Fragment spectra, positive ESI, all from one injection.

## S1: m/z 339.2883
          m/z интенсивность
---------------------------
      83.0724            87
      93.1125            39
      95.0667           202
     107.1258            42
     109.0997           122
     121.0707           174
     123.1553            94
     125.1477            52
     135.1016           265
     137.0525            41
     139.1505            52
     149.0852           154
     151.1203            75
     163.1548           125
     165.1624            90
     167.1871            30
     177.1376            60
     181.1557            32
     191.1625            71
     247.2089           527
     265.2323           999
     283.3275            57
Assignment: Ion formula C21H39O3+; adduct and structure open. A better scan would help confirm this. Some main peaks are unassigned, so the spectrum may be mixed. It comes off at 23.2 min.

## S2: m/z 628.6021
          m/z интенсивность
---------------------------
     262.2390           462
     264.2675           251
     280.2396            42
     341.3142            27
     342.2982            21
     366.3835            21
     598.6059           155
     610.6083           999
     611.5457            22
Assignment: Ion formula C42H78NO2+; adduct and structure open. A better scan would help confirm this. Some main peaks are unassigned, so the spectrum may be mixed. It comes off at 23.6 min.

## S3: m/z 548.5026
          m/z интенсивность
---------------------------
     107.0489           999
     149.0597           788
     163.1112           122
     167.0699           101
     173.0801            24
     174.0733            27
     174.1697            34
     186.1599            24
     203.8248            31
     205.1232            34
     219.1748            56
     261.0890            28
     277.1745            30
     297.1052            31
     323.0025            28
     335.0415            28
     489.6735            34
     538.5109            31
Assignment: Likely Irganox 1076, CCCCCCCCCCCCCCCCCCOC(=O)CCc1cc(C(C)(C)C)c(O)c(C(C)(C)C)c1 or a close isomer (C35H62O3, [M+NH4]+). Confidence 0.80. It comes off at 23.3 min.
Structure candidates for C35H62O3 [M+NH4]+, most likely first: Irganox 1076, CCCCCCCCCCCCCCCCCCOC(=O)CCc1cc(C(C)(C)C)c(O)c(C(C)(C)C)c1 (80%); none of these (20%)
Annotated peaks: 219.1748 = C15H23O+; 167.0699 = C9H11O3+; 163.1112 = C11H15O+; 149.0597 = C9H9O2+; 107.0489 = C7H7O+

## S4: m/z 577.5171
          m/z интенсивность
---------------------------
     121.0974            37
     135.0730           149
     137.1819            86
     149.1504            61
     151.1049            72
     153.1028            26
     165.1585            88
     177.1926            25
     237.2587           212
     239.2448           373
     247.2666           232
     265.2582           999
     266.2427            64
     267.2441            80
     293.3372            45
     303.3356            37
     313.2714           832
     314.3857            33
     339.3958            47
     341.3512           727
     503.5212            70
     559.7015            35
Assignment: Tentative composition C37H69O4+. It comes off at 23.3 min.

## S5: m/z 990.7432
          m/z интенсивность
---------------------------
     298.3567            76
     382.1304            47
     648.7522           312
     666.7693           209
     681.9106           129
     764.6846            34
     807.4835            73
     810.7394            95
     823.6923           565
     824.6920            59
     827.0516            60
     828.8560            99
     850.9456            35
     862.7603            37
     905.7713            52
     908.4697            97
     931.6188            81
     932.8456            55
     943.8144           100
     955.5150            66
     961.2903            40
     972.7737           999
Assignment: Tentative composition C54H104NO14+. Another ion of the same compound would help confirm this. It comes off at 23.7 min.

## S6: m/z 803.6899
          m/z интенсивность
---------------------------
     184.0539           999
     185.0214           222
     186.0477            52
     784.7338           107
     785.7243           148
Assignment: Tentative composition C46H94N2O6P+. What was isolated is the M+2 isotope of that ion. It comes off at 23.7 min.

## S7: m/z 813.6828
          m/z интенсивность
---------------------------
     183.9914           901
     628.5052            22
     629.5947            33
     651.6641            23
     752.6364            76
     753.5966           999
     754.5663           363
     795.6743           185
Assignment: Tentative composition C47H94N2O6P+. A better scan would help confirm this. It comes off at 23.6 min.

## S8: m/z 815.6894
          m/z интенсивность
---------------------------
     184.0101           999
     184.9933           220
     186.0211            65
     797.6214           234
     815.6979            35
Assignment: Tentative composition C47H94N2O6P+. What was isolated is the M+2 isotope of that ion. It comes off at 23.3 min.

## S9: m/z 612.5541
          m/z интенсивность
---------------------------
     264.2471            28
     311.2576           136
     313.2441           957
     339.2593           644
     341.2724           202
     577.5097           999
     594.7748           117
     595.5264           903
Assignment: Tentative composition C37H74NO5+. A better scan would help confirm this. It comes off at 23.3 min.

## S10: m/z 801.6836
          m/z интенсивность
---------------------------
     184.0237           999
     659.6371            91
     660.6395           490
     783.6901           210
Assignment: Tentative composition C46H94N2O6P+. It comes off at 23.5 min.

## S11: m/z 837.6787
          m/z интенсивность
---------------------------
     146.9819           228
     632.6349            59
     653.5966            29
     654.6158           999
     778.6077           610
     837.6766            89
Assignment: Likely the lipid SM 42:1;O2 (C47H95N2O6P, [M+Na]+). Confidence 0.83. It comes off at 23.6 min.
Annotated peaks: 837.6766 = C47H95N2NaO6P+ (precursor); 778.6077 = C44H86NNaO6P+; 632.6349 = C42H82NO2+; 146.9819 = C2H5NaO4P+

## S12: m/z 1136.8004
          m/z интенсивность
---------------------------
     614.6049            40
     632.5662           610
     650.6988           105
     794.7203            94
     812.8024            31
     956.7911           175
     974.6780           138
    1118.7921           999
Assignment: Ion C60H114NO18+, likely [M+H]+ of C60H113NO18; structure open. Confidence 0.73. It comes off at 23.7 min.
Structure candidates for C60H113NO18 [M+H]+, most likely first: CCCCCCCCCCCCCC=CC(O)C(COC1OC(CO)C(OC2OC(CO)C(OC3OC(CO)C(O)C(O)C3O)C(O)C2O)C(O)C1O)NC(=O)CCCCCCCCCCCCCCCCCCCCCCC (29%); CCCCCCCCCCCCCC=CC(O)C(COC1OC(CO)C(O)C(OC2OC(CO)C(O)C(O)C2O)C1OC1OC(CO)C(O)C(O)C1O)NC(=O)CCCCCCCCCCCCCCCCCCCCCCC (10%); iGb3Cer d18:1/24:0, CCCCCCCCCCCCCC=CC(O)C(COC1OC(CO)C(OC2OC(CO)C(O)C(OC3OC(CO)C(O)C(O)C3O)C2O)C(O)C1O)NC(=O)CCCCCCCCCCCCCCCCCCCCCCC (7%); CCCCCCCCCCCCCC=CC(O)C(COC1OC(COC2OC(CO)C(OC3OC(CO)C(O)C(O)C3O)C(O)C2O)C(O)C(O)C1O)NC(=O)CCCCCCCCCCCCCCCCCCCCCCC (6%); none of these (48%)
Annotated peaks: 1118.7921 = C60H112NO17+; 974.6780 = C52H96NO15+; 956.7911 = C59H106NO8+; 794.7203 = C49H96NO6+

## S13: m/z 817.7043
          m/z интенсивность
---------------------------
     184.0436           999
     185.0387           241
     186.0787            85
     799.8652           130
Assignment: A weak lead: SM 42:1;O2, C47H95N2O6P, [M+H]+. What was isolated is the M+2 isotope of that ion. Confidence 0.55. It comes off at 23.6 min.

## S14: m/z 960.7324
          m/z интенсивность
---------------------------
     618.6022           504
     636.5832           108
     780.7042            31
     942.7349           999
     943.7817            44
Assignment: Tentative composition C53H102NO13+. It comes off at 23.5 min.

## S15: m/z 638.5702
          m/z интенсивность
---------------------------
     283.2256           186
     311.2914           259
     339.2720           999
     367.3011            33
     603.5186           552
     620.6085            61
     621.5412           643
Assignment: Tentative composition C39H76NO5+. It comes off at 23.2 min.

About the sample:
Species: Homo sapiens
Acquired on: LTQ Orbitrap Velos
Material: cultured cells (lipid extract)
Method: positive ion mode lipidomics, LC-MS/MS
Strain: Huh7 cell line
Treatment: mock infection
Time: 48 h post infection
Title: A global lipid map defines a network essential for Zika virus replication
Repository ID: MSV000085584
